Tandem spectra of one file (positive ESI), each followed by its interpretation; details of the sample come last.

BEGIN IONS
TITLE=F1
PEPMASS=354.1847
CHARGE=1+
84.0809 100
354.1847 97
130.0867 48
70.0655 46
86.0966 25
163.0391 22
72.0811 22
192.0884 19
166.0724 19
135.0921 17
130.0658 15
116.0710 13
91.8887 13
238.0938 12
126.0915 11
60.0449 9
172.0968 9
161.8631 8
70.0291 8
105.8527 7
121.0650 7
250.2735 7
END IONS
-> The ion is C17H28N3O3S+. This scan alone may not settle the call. Confidence 0.90. Retention time: 2.2 min.
Peaks: m/z 354.1847 C17H28N3O3S+ (precursor); m/z 172.0968 C8H14NO3+ (loss of C9H14N2S); m/z 163.0391 C9H7O3+ (loss of C8H21N3S); m/z 135.0921 C8H11N2+; m/z 130.0867 C6H12NO2+; m/z 130.0658 C9H8N+; m/z 126.0915 C7H12NO+; m/z 121.0650 C8H9O+; m/z 116.0710 C5H10NO2+; m/z 86.0966 C5H12N+; m/z 84.0809 C5H10N+; m/z 72.0811 C4H10N+; m/z 70.0655 C4H8N+; m/z 70.0291 C3H4NO+; m/z 60.0449 C2H6NO+

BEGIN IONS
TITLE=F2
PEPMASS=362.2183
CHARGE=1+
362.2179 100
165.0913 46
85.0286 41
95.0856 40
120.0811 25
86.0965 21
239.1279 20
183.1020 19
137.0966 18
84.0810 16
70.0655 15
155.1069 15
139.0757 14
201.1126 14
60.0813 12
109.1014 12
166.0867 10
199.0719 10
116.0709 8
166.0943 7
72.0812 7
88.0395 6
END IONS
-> Probably CAR 10:1;O3, C17H31NO7, as [M+H]+. Confidence 0.86. Retention time: 2.2 min.
Peaks: m/z 362.2179 C17H32NO7+ (precursor); m/z 201.1126 C10H17O4+ (loss of C7H15NO3); m/z 183.1020 C10H15O3+ (loss of C7H17NO4); m/z 166.0867 C9H12NO2+ (loss of C8H20O5); m/z 165.0913 C10H13O2+ (loss of C7H19NO5); m/z 155.1069 C9H15O2+; m/z 139.0757 C8H11O2+; m/z 137.0966 C9H13O+; m/z 120.0811 C8H10N+; m/z 116.0709 C5H10NO2+; m/z 109.1014 C8H13+; m/z 95.0856 C7H11+; m/z 88.0395 C3H6NO2+; m/z 86.0965 C5H12N+; m/z 85.0286 C4H5O2+; m/z 84.0810 C5H10N+; m/z 72.0812 C4H10N+; m/z 70.0655 C4H8N+; m/z 60.0813 C3H10N+

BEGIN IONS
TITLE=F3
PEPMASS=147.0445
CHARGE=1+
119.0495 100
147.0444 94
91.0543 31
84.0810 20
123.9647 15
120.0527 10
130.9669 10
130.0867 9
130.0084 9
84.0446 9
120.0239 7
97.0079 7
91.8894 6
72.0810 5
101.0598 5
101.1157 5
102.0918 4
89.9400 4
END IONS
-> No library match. No confident formula. Losses from the precursor: CO to 119.0495. Small ions: 91.0543 C7H7+, 84.0810 C5H10N+, 84.0446 C4H6NO+, 72.0810 C4H10N+. Retention time: 2.2 min.

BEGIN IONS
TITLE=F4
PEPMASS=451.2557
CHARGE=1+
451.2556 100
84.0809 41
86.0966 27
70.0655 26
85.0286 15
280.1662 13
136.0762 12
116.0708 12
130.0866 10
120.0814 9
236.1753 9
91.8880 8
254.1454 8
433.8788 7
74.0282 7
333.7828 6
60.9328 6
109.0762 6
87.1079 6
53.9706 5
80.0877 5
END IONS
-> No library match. No confident formula. Small ions: 136.0762 C8H10NO+, 130.0866 C6H12NO2+, 120.0814 C8H10N+, 116.0708 C5H10NO2+, 109.0762 C6H9N2+, 86.0966 C5H12N+, 85.0286 C4H5O2+, 84.0809 C5H10N+, 70.0655 C4H8N+. Retention time: 2.1 min.

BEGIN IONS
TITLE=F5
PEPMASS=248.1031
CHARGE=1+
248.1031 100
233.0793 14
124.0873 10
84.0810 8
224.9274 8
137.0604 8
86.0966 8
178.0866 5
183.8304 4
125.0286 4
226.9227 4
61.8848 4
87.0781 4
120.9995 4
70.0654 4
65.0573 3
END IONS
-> Best ion formula, uncertain: C12H14N3O3+. Confidence 0.61. Retention time: 2.1 min.
Peaks: m/z 248.1031 C12H14N3O3+ (precursor); m/z 233.0793 C11H11N3O3+•; m/z 178.0866 C10H12NO2+ (loss of C2H2N2O); m/z 137.0604 C8H9O2+ (loss of C4H5N3O); m/z 124.0873 C6H10N3+ (loss of C6H4O3); m/z 84.0810 C5H10N+ (loss of C7H4N2O3); m/z 70.0654 C4H8N+ (loss of C8H6N2O3)
Possible structures for C12H13N3O3 [M+H]+ (probability): COc1cc(C=C2C(=O)N=C(N)N2C)ccc1O (0.11); other (0.89)

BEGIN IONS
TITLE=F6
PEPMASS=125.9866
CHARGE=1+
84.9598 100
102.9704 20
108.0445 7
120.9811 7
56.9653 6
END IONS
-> Reads as calcium adduct ion (CaC3H4NO2+). Confidence 0.65. Retention time: 2.2 min.

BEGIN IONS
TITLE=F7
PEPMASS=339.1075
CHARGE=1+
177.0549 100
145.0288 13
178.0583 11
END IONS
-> Best ion formula, uncertain: C16H19O8+. The call may need more than this one scan. Confidence 0.69. Retention time: 2.2 min.
Peaks: m/z 177.0549 C10H9O3+ (loss of C6H10O5); m/z 145.0288 C9H5O2+ (loss of C7H14O6)

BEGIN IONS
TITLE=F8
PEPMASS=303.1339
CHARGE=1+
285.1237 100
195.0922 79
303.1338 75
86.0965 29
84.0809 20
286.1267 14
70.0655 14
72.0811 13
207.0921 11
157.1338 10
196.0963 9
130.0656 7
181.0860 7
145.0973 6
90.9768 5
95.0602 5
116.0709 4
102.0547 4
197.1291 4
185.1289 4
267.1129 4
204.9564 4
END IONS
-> [M+H]+ of C16H18N2O4; best candidate, uncertain: Aspergillspin B, OCC(O)C(O)CC(O)c1nccc2c1[nH]c1ccccc12. Confidence 0.62. Retention time: 2.2 min.
Peaks: m/z 303.1338 C16H19N2O4+ (precursor); m/z 285.1237 C16H17N2O3+ (loss of H2O); m/z 267.1129 C16H15N2O2+ (loss of 2 H2O); m/z 207.0921 C14H11N2+ (loss of C2H8O4); m/z 195.0922 C13H11N2+ (loss of C3H8O4); m/z 181.0860 C10H13O3+ (loss of C6H6N2O); m/z 145.0973 C6H13N2O2+ (loss of C10H6O2); m/z 130.0656 C9H8N+ (loss of C7H11NO4); m/z 116.0709 C5H10NO2+ (loss of C11H9NO2); m/z 102.0547 C4H8NO2+; m/z 95.0602 C5H7N2+; m/z 86.0965 C5H12N+; m/z 84.0809 C5H10N+; m/z 72.0811 C4H10N+; m/z 70.0655 C4H8N+
Possible structures for C16H18N2O4 [M+H]+ (probability): Aspergillspin B, OCC(O)C(O)CC(O)c1nccc2c1[nH]c1ccccc12 (0.62); other (0.38)

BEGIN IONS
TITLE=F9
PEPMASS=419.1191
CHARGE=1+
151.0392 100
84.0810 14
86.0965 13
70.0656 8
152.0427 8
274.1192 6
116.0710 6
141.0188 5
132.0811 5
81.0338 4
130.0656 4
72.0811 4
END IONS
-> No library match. No confident formula. Small ions: 116.0710 C5H10NO2+, 86.0965 C5H12N+, 84.0810 C5H10N+, 70.0656 C4H8N+. Retention time: 2.2 min.

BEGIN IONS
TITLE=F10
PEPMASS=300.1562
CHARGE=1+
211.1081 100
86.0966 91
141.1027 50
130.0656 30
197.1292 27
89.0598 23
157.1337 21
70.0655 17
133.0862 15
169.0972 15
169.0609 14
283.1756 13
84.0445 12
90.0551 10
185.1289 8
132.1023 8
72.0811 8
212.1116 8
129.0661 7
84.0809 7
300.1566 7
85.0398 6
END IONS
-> Likely formula C13H21N3O5 ([M+H]+, ion C13H22N3O5+). Likely class: Carboxylic acids and derivatives. This scan alone may not settle the call. Confidence 0.74. Retention time: 2.2 min.
Peaks: m/z 300.1566 C13H22N3O5+ (precursor); m/z 211.1081 C10H15N2O3+ (loss of C3H7NO2); m/z 197.1292 C10H17N2O2+ (loss of C3H5NO3); m/z 185.1289 C9H17N2O2+ (loss of C4H5NO3); m/z 169.0972 C8H13N2O2+ (loss of C5H9NO3); m/z 169.0609 C7H9N2O3+ (loss of C6H13NO2); m/z 157.1337 C8H17N2O+ (loss of C5H5NO4); m/z 141.1027 C7H13N2O+ (loss of C6H9NO4); m/z 133.0862 C6H13O3+ (loss of C7H9N3O2); m/z 132.1023 C6H14NO2+ (loss of C7H8N2O3); m/z 130.0656 C9H8N+ (loss of C4H14N2O5); m/z 129.0661 C5H9N2O2+ (loss of C8H13NO3); m/z 90.0551 C3H8NO2+; m/z 89.0598 C4H9O2+; m/z 86.0966 C5H12N+; m/z 85.0398 C3H5N2O+; m/z 84.0809 C5H10N+; m/z 84.0445 C4H6NO+; m/z 72.0811 C4H10N+; m/z 70.0655 C4H8N+

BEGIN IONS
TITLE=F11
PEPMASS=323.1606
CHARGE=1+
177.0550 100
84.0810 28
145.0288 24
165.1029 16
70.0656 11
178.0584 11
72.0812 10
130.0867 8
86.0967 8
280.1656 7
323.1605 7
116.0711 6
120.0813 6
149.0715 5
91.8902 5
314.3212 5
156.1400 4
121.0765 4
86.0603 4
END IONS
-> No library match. Formula candidates: C16H23N2O5+ (80% of fragment height). Small ions: 165.1029 C9H13N2O+, 130.0867 C6H12NO2+, 120.0813 C8H10N+, 116.0711 C5H10NO2+, 86.0967 C5H12N+, 84.0810 C5H10N+, 72.0812 C4H10N+, 70.0656 C4H8N+. Retention time: 2.2 min.

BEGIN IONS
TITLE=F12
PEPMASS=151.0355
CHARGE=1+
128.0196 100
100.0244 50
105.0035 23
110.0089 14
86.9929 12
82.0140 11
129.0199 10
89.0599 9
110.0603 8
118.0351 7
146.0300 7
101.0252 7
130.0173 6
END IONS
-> Reads as magnesium adduct ion (MgC5H7N2O2+). Confidence 0.79. Retention time: 2.2 min.

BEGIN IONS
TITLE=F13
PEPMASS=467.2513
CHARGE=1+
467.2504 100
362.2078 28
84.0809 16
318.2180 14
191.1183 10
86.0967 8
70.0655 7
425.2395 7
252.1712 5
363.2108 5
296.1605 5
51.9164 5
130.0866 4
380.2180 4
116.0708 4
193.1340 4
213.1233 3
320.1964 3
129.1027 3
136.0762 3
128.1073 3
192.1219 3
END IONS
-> Likely formula C22H34N4O7 ([M+H]+, ion C22H35N4O7+). Likely class: Carboxylic acids and derivatives. Confidence 0.83. Retention time: 2.2 min.
Peaks: m/z 467.2504 C22H35N4O7+ (precursor); m/z 425.2395 C20H33N4O6+ (loss of C2H2O); m/z 380.2180 C19H30N3O5+ (loss of C3H5NO2); m/z 362.2078 C19H28N3O4+ (loss of C3H7NO3); m/z 320.1964 C17H26N3O3+ (loss of C5H9NO4); m/z 318.2180 C18H28N3O2+ (loss of C4H7NO5); m/z 296.1605 C14H22N3O4+ (loss of C8H13NO3); m/z 252.1712 C13H22N3O2+; m/z 213.1233 C10H17N2O3+; m/z 193.1340 C11H17N2O+; m/z 191.1183 C11H15N2O+; m/z 136.0762 C8H10NO+; m/z 130.0866 C6H12NO2+; m/z 129.1027 C6H13N2O+; m/z 128.1073 C7H14NO+; m/z 116.0708 C5H10NO2+; m/z 86.0967 C5H12N+; m/z 84.0809 C5H10N+; m/z 70.0655 C4H8N+
Possible structures for C22H34N4O7 [M+H]+ (probability): CC(=O)NC(CCCCN=c1ccn(CCCCC(NC(C)=O)C(=O)O)c(C)c1O)C(=O)O (0.13); other (0.87)

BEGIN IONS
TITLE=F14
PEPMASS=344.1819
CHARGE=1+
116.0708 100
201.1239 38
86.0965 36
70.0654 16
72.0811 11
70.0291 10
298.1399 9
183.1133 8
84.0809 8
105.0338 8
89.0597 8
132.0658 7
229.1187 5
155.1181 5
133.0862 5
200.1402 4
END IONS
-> [M+H]+ of C15H25N3O6; a weak lead is Asp-Ile-Pro, CCC(C)C(NC(=O)C(N)CC(=O)O)C(=O)N1CCCC1C(=O)O or something close to it. Likely class: Carboxylic acids and derivatives. Confidence 0.55. Retention time: 2.1 min.
Peaks: m/z 298.1399 C13H20N3O5+ (loss of C2H6O); m/z 229.1187 C10H17N2O4+ (loss of C5H9NO2); m/z 201.1239 C9H17N2O3+ (loss of C6H9NO3); m/z 200.1402 C9H18N3O2+ (loss of C6H8O4); m/z 183.1133 C9H15N2O2+ (loss of C6H11NO4); m/z 155.1181 C8H15N2O+ (loss of C7H11NO5); m/z 133.0862 C6H13O3+; m/z 132.0658 C5H10NO3+; m/z 116.0708 C5H10NO2+; m/z 105.0338 C7H5O+; m/z 89.0597 C4H9O2+; m/z 86.0965 C5H12N+; m/z 84.0809 C5H10N+; m/z 72.0811 C4H10N+; m/z 70.0654 C4H8N+; m/z 70.0291 C3H4NO+
Possible structures for C15H25N3O6 [M+H]+ (probability): Asp-Ile-Pro, CCC(C)C(NC(=O)C(N)CC(=O)O)C(=O)N1CCCC1C(=O)O (0.55); Asp-Leu-Pro, CC(C)CC(NC(=O)C(N)CC(=O)O)C(=O)N1CCCC1C(=O)O (0.05); other (0.40)

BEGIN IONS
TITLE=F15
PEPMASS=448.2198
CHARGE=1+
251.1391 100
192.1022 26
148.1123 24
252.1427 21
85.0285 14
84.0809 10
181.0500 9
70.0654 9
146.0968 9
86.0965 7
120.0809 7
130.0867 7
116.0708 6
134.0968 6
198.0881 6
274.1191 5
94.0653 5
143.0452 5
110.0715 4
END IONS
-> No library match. No confident formula. Small ions: 148.1123 C10H14N+, 146.0968 C10H12N+, 134.0968 C9H12N+, 130.0867 C6H12NO2+, 120.0809 C8H10N+, 116.0708 C5H10NO2+, 94.0653 C6H8N+, 86.0965 C5H12N+, 85.0285 C4H5O2+, 84.0809 C5H10N+, 70.0654 C4H8N+. Retention time: 2.1 min.

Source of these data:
Organism or sample type: Mus musculus
MS platform: Q Exactive
This injection: material: feces; treatment: mono-colonized with Paraprevotella xylaniphila
Data set: Mono-Colonized GF Reporter Mice
